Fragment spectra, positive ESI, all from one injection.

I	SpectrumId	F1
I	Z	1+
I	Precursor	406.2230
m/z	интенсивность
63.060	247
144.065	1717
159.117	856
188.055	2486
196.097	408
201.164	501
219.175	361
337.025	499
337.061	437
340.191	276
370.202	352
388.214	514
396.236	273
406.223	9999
Ion formula probably C22H32NO6+. Eluted at 291 s.
Ranked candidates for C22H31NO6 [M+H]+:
- Pallidorosetin B, CN1C(=O)C(=C(O)C2(C)C(C=CCO)C=CC3CC(CO)CCC32)C(=O)C1CO (34%)
- CC1CCC2C(C=CC(C3C(C)[O+]3[O-])C2(C)C(O)=C2C(=O)C(CO)N(C)C2=O)C1 (14%)
- not listed (52%)
Assigned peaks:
- m/z 406.223 C22H32NO6+ (precursor)
- m/z 388.214 C22H30NO5+ (H2O lost)
- m/z 370.202 C22H28NO4+ (2 H2O lost)
- m/z 340.191 C21H26NO3+ (CH6O3 lost)
- m/z 219.175 C15H23O+
- m/z 201.164 C15H21+
- m/z 196.097 C10H14NO3+
- m/z 188.055 C7H10NO5+
- m/z 159.117 C12H15+
- m/z 144.065 C6H10NO3+

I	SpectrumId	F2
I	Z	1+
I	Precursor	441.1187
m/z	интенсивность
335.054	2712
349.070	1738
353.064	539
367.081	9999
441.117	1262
Ion C23H21O9+, likely [M+H]+ of C23H20O9; structure open. Eluted at 280 s.
Assigned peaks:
- m/z 441.117 C23H21O9+ (precursor)
- m/z 367.081 C20H15O7+ (C3H6O2 lost)
- m/z 349.070 C20H13O6+ (C3H8O3 lost)
- m/z 335.054 C19H11O6+

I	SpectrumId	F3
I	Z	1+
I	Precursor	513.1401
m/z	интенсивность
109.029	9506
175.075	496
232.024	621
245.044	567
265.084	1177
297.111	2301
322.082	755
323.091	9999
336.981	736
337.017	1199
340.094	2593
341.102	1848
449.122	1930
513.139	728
Ion formula probably C26H25O11+. Eluted at 282 s.
Assigned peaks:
- m/z 513.139 C26H25O11+ (precursor)
- m/z 449.122 C25H21O8+ (CH2O2 + H2O lost)
- m/z 341.102 C19H17O6+
- m/z 340.094 C19H16O6+•
- m/z 323.091 C19H15O5+
- m/z 245.044 C13H9O5+
- m/z 175.075 C11H11O2+
- m/z 109.029 C6H5O2+

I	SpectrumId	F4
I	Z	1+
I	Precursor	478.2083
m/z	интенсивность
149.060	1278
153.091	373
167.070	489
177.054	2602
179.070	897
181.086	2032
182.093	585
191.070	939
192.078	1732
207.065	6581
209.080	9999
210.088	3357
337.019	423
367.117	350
Ion formula probably C24H32NO9+. Eluted at 266 s.
Assigned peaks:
- m/z 210.088 C11H14O4+•
- m/z 209.080 C11H13O4+
- m/z 207.065 C11H11O4+
- m/z 192.078 C11H12O3+•
- m/z 191.070 C11H11O3+
- m/z 181.086 C10H13O3+
- m/z 179.070 C10H11O3+
- m/z 177.054 C10H9O3+
- m/z 167.070 C9H11O3+
- m/z 149.060 C9H9O2+

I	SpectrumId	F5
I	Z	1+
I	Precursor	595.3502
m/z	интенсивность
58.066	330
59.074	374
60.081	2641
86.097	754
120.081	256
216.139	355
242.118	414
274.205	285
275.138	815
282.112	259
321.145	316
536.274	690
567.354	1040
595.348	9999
Mass differences fit CO to 567.354. Small ions: 120.081 C8H10N+, 86.097 C5H12N+, 60.081 C3H10N+, 58.066 C3H8N+. Often a marker: 86.097 (leucine or isoleucine immonium); isomers are possible. No confident formula. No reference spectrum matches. Eluted at 295 s.

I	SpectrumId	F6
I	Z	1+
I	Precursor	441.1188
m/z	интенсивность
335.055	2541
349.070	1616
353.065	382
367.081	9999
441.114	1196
Ion C23H21O9+, likely [M+H]+ of C23H20O9; structure open. Eluted at 282 s.
Assigned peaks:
- m/z 441.114 C23H21O9+ (precursor)
- m/z 367.081 C20H15O7+ (C3H6O2 lost)
- m/z 349.070 C20H13O6+ (C3H8O3 lost)
- m/z 335.055 C19H11O6+

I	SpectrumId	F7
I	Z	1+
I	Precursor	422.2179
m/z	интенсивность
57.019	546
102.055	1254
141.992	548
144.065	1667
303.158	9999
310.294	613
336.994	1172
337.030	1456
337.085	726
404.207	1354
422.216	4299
Ion formula probably C22H32NO7+. Eluted at 283 s.
Assigned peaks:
- m/z 422.216 C22H32NO7+ (precursor)
- m/z 404.207 C22H30NO6+ (H2O lost)
- m/z 303.158 C18H23O4+
- m/z 144.065 C6H10NO3+
- m/z 102.055 C4H8NO2+

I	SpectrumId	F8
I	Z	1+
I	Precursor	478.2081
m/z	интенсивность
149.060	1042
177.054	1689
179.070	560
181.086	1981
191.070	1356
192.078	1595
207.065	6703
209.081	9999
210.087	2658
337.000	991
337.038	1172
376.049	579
Ion formula probably C24H32NO9+. Eluted at 263 s.
Assigned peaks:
- m/z 209.081 C11H13O4+
- m/z 207.065 C11H11O4+
- m/z 192.078 C11H12O3+•
- m/z 191.070 C11H11O3+
- m/z 181.086 C10H13O3+
- m/z 179.070 C10H11O3+
- m/z 177.054 C10H9O3+
- m/z 149.060 C9H9O2+

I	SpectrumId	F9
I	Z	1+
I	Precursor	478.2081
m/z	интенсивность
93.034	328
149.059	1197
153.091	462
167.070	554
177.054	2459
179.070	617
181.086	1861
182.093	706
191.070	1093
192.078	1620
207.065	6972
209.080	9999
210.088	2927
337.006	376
Ion formula probably C24H32NO9+. Eluted at 262 s.
Assigned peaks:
- m/z 210.088 C11H14O4+•
- m/z 209.080 C11H13O4+
- m/z 207.065 C11H11O4+
- m/z 192.078 C11H12O3+•
- m/z 191.070 C11H11O3+
- m/z 181.086 C10H13O3+
- m/z 179.070 C10H11O3+
- m/z 177.054 C10H9O3+
- m/z 167.070 C9H11O3+
- m/z 153.091 C9H13O2+
- m/z 149.059 C9H9O2+

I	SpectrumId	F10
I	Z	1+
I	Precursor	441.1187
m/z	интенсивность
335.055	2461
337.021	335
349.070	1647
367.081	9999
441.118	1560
Ion C23H21O9+, likely [M+H]+ of C23H20O9; structure open. Eluted at 279 s.
Assigned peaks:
- m/z 441.118 C23H21O9+ (precursor)
- m/z 367.081 C20H15O7+ (C3H6O2 lost)
- m/z 349.070 C20H13O6+ (C3H8O3 lost)
- m/z 335.055 C19H11O6+

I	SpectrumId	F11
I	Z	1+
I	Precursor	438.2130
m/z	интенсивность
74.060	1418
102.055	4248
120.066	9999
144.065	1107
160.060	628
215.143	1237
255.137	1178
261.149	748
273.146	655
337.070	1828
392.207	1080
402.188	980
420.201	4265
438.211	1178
Ion formula probably C22H32NO8+. Eluted at 293 s.
Assigned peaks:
- m/z 438.211 C22H32NO8+ (precursor)
- m/z 420.201 C22H30NO7+ (H2O lost)
- m/z 392.207 C21H30NO6+ (CH2O2 lost)
- m/z 261.149 C16H21O3+
- m/z 255.137 C17H19O2+
- m/z 215.143 C15H19O+
- m/z 160.060 C6H10NO4+
- m/z 144.065 C6H10NO3+
- m/z 120.066 C4H10NO3+
- m/z 102.055 C4H8NO2+
- m/z 74.060 C3H8NO+

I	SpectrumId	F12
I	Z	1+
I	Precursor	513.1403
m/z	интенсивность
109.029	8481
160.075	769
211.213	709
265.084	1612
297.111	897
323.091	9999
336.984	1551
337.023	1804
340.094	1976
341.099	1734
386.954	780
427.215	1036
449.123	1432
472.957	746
Ion formula probably C26H25O11+. May be an in-source fragment. Eluted at 267 s.
Assigned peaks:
- m/z 449.123 C25H21O8+ (CH2O2 + H2O lost)
- m/z 340.094 C19H16O6+•
- m/z 323.091 C19H15O5+
- m/z 297.111 C18H17O4+
- m/z 109.029 C6H5O2+

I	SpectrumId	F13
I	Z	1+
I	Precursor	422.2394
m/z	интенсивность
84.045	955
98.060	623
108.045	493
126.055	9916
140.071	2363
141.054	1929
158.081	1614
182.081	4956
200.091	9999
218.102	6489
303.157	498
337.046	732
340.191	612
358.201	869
Ion formula probably C19H36NO9+. This scan alone may not settle the call. Eluted at 278 s.
Assigned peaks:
- m/z 218.102 C9H16NO5+
- m/z 200.091 C9H14NO4+
- m/z 182.081 C9H12NO3+
- m/z 158.081 C7H12NO3+
- m/z 141.054 C7H9O3+

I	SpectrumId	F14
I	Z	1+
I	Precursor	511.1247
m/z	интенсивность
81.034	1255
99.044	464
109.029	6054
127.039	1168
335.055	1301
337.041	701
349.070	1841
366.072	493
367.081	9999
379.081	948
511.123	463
Ion formula probably C26H23O11+. Eluted at 286 s.
Assigned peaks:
- m/z 511.123 C26H23O11+ (precursor)
- m/z 379.081 C21H15O7+
- m/z 367.081 C20H15O7+
- m/z 349.070 C20H13O6+
- m/z 335.055 C19H11O6+
- m/z 127.039 C6H7O3+
- m/z 109.029 C6H5O2+
- m/z 99.044 C5H7O2+
- m/z 81.034 C5H5O+

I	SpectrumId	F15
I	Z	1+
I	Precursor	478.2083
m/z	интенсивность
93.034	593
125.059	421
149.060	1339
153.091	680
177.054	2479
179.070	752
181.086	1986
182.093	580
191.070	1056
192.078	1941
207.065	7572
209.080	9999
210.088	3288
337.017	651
Ion formula probably C24H32NO9+. Eluted at 260 s.
Assigned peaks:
- m/z 210.088 C11H14O4+•
- m/z 209.080 C11H13O4+
- m/z 207.065 C11H11O4+
- m/z 192.078 C11H12O3+•
- m/z 191.070 C11H11O3+
- m/z 181.086 C10H13O3+
- m/z 179.070 C10H11O3+
- m/z 177.054 C10H9O3+
- m/z 153.091 C9H13O2+
- m/z 149.060 C9H9O2+
- m/z 125.059 C7H9O2+
- m/z 93.034 C6H5O+

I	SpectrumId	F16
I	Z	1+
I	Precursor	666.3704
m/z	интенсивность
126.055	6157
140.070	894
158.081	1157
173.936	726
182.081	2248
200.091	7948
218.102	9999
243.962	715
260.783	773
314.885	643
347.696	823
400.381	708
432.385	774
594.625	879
Ion formula probably C31H56NO14+. This ion alone may not settle the call. Eluted at 309 s.
Assigned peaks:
- m/z 432.385 C28H50NO2+
- m/z 218.102 C9H16NO5+
- m/z 200.091 C9H14NO4+
- m/z 182.081 C9H12NO3+
- m/z 158.081 C7H12NO3+

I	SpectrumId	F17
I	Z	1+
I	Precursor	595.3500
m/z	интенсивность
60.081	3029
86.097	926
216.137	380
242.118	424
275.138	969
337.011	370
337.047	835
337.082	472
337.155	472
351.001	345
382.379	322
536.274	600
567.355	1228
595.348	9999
Mass differences fit CO to 567.355. Small ions: 86.097 C5H12N+, 60.081 C3H10N+. Often a marker: 86.097 (leucine or isoleucine immonium); isomers are possible. No confident formula. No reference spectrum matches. Eluted at 294 s.

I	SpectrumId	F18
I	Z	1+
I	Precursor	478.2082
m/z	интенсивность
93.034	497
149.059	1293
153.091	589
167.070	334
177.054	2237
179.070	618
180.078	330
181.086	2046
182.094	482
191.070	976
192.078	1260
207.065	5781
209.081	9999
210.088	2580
Ion formula probably C24H32NO9+. Eluted at 265 s.
Assigned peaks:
- m/z 210.088 C11H14O4+•
- m/z 209.081 C11H13O4+
- m/z 207.065 C11H11O4+
- m/z 192.078 C11H12O3+•
- m/z 191.070 C11H11O3+
- m/z 181.086 C10H13O3+
- m/z 179.070 C10H11O3+
- m/z 177.054 C10H9O3+
- m/z 153.091 C9H13O2+
- m/z 149.059 C9H9O2+
- m/z 93.034 C6H5O+

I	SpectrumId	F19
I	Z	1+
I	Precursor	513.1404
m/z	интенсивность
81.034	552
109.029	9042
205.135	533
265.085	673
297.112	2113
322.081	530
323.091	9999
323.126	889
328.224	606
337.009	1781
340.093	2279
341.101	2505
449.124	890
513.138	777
Ion formula probably C26H25O11+. Eluted at 266 s.
Assigned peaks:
- m/z 513.138 C26H25O11+ (precursor)
- m/z 449.124 C25H21O8+ (CH2O2 + H2O lost)
- m/z 341.101 C19H17O6+
- m/z 340.093 C19H16O6+•
- m/z 323.091 C19H15O5+
- m/z 297.112 C18H17O4+
- m/z 265.085 C17H13O3+
- m/z 109.029 C6H5O2+
- m/z 81.034 C5H5O+

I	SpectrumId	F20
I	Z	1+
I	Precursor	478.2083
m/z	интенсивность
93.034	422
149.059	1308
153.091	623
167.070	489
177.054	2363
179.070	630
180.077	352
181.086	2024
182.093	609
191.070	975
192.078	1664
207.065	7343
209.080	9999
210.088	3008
Ion formula probably C24H32NO9+. Eluted at 262 s.
Assigned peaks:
- m/z 210.088 C11H14O4+•
- m/z 209.080 C11H13O4+
- m/z 207.065 C11H11O4+
- m/z 192.078 C11H12O3+•
- m/z 191.070 C11H11O3+
- m/z 181.086 C10H13O3+
- m/z 179.070 C10H11O3+
- m/z 177.054 C10H9O3+
- m/z 167.070 C9H11O3+
- m/z 153.091 C9H13O2+
- m/z 149.059 C9H9O2+
- m/z 93.034 C6H5O+

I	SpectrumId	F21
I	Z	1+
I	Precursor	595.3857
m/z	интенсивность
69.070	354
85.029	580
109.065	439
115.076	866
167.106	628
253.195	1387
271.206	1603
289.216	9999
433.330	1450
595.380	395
Ion C33H55O9+, likely [M+H]+ of C33H54O9; structure open. Likely class: Steroids and steroid derivatives. Eluted at 312 s.
Assigned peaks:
- m/z 595.380 C33H55O9+ (precursor)
- m/z 433.330 C27H45O4+
- m/z 289.216 C19H29O2+
- m/z 271.206 C19H27O+
- m/z 253.195 C19H25+
- m/z 167.106 C10H15O2+
- m/z 115.076 C6H11O2+
- m/z 109.065 C7H9O+
- m/z 85.029 C4H5O2+

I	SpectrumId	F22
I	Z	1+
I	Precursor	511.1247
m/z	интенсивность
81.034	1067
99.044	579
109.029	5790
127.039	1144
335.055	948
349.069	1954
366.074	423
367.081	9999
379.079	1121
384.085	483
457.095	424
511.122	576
Ion formula probably C26H23O11+. Eluted at 287 s.
Assigned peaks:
- m/z 511.122 C26H23O11+ (precursor)
- m/z 457.095 C26H17O8+ (3 H2O lost)
- m/z 367.081 C20H15O7+
- m/z 349.069 C20H13O6+
- m/z 335.055 C19H11O6+
- m/z 127.039 C6H7O3+
- m/z 109.029 C6H5O2+
- m/z 99.044 C5H7O2+
- m/z 81.034 C5H5O+

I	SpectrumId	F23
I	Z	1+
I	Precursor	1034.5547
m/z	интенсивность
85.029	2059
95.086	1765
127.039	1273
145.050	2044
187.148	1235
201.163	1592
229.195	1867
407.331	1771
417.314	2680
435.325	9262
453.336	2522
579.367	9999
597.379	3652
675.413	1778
Ion C50H84NO21+, likely [M+NH4]+ of C50H80O21; structure open. Eluted at 304 s.
Assigned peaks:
- m/z 675.413 C38H59O10+
- m/z 597.379 C36H53O7+
- m/z 453.336 C30H45O3+
- m/z 435.325 C30H43O2+
- m/z 417.314 C30H41O+
- m/z 407.331 C29H43O+
- m/z 229.195 C17H25+
- m/z 201.163 C15H21+
- m/z 187.148 C14H19+
- m/z 145.050 C6H9O4+
- m/z 127.039 C6H7O3+
- m/z 95.086 C7H11+
- m/z 85.029 C4H5O2+

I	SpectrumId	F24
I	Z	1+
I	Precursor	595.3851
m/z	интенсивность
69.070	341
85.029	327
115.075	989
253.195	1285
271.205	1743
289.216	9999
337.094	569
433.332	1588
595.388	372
Ion C33H55O9+, likely [M+H]+ of C33H54O9; structure open. Eluted at 311 s.
Assigned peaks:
- m/z 595.388 C33H55O9+ (precursor)
- m/z 433.332 C27H45O4+
- m/z 289.216 C19H29O2+
- m/z 271.205 C19H27O+
- m/z 253.195 C19H25+
- m/z 115.075 C6H11O2+

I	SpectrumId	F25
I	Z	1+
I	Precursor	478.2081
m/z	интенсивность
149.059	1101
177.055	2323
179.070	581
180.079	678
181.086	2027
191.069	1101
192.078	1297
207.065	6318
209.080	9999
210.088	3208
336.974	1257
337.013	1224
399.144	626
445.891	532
Ion formula probably C24H32NO9+. Eluted at 256 s.
Assigned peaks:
- m/z 399.144 C22H23O7+ (C2H9NO2 lost)
- m/z 210.088 C11H14O4+•
- m/z 209.080 C11H13O4+
- m/z 207.065 C11H11O4+
- m/z 192.078 C11H12O3+•
- m/z 181.086 C10H13O3+
- m/z 179.070 C10H11O3+
- m/z 177.055 C10H9O3+
- m/z 149.059 C9H9O2+

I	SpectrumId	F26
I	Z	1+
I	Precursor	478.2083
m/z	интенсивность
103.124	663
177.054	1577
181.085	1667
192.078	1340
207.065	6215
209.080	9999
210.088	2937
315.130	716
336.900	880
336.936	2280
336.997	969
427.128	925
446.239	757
Ion formula probably C24H32NO9+. Eluted at 267 s.
Assigned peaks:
- m/z 210.088 C11H14O4+•
- m/z 209.080 C11H13O4+
- m/z 207.065 C11H11O4+
- m/z 192.078 C11H12O3+•
- m/z 177.054 C10H9O3+

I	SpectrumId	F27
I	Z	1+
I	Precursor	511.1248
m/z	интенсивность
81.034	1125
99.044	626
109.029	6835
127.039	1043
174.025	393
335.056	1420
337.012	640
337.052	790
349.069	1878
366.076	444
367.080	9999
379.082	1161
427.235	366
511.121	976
Ion formula probably C26H23O11+. Eluted at 286 s.
Assigned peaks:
- m/z 511.121 C26H23O11+ (precursor)
- m/z 379.082 C21H15O7+
- m/z 367.080 C20H15O7+
- m/z 335.056 C19H11O6+
- m/z 127.039 C6H7O3+
- m/z 109.029 C6H5O2+
- m/z 99.044 C5H7O2+
- m/z 81.034 C5H5O+

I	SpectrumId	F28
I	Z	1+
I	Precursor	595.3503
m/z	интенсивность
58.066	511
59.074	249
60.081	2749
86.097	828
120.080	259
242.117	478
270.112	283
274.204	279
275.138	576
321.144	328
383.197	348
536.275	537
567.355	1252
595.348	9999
Mass differences fit CO to 567.355, C3H9N to 536.275. Small ions: 120.080 C8H10N+, 86.097 C5H12N+, 60.081 C3H10N+, 58.066 C3H8N+. Often a marker: 86.097 (leucine or isoleucine immonium); isomers are possible. No confident formula. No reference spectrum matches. Eluted at 294 s.

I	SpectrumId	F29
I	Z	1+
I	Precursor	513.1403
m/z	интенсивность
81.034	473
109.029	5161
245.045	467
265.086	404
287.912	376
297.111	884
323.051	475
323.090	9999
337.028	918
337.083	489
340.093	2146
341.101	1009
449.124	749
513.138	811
Ion formula probably C26H25O11+. Eluted at 280 s.
Assigned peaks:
- m/z 513.138 C26H25O11+ (precursor)
- m/z 449.124 C25H21O8+ (CH2O2 + H2O lost)
- m/z 341.101 C19H17O6+
- m/z 340.093 C19H16O6+•
- m/z 323.090 C19H15O5+
- m/z 265.086 C17H13O3+
- m/z 245.045 C13H9O5+
- m/z 109.029 C6H5O2+
- m/z 81.034 C5H5O+

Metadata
Organism: Neoregelia carolinae
Mass spectrometer: Orbitrap Fusion
Study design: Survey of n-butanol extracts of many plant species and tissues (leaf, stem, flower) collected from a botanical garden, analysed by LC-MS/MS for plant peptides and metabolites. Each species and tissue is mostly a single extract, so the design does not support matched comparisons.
Setting: botanical garden, adult live plants
Material: stem
Data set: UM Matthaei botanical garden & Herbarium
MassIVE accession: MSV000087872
